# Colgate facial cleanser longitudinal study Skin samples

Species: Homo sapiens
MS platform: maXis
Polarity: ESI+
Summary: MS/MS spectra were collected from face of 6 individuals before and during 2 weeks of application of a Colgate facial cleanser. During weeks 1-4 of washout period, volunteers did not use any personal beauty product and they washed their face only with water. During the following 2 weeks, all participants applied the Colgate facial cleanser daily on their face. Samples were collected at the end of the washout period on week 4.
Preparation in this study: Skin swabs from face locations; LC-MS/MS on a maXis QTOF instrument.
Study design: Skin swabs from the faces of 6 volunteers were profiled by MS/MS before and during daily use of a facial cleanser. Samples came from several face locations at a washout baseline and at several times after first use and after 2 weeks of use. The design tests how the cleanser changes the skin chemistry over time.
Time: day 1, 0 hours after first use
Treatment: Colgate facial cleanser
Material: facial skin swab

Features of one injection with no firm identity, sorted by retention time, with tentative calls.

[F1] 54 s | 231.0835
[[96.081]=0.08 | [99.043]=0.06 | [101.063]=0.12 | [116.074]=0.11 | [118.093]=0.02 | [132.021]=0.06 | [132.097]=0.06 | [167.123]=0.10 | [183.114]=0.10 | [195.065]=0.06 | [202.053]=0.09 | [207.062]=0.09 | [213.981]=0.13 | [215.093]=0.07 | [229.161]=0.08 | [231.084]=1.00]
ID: Losses from the precursor: C5H8O4 to 99.043. By mass alone: 96.081 C6H10N+.

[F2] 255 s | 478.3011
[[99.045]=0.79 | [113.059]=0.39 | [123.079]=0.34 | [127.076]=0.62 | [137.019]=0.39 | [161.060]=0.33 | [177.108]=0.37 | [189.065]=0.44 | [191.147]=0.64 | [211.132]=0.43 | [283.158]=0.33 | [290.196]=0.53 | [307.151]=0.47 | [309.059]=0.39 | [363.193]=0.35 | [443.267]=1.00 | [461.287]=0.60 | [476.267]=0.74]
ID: Losses from the precursor: H2O + NH3 to 443.267. By mass alone: 99.045 C5H7O2+.

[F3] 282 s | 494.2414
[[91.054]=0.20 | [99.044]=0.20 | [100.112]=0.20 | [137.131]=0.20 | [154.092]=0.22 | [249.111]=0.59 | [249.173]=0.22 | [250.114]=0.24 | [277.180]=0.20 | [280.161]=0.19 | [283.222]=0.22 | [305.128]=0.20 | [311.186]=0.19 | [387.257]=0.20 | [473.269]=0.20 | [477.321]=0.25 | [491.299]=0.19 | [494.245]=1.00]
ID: By mass alone: 100.112 C6H14N+, 91.054 C7H7+. Possible markers: 91.054 (benzyl or tropylium).

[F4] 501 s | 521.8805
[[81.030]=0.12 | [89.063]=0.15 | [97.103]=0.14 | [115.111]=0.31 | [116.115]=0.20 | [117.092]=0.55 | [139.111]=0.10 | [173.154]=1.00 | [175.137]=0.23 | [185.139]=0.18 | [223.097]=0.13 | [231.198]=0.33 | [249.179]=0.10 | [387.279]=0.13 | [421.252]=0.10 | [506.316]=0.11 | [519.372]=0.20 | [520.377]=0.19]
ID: By mass alone: 173.154 C10H21O2+, 117.092 C6H13O2+.
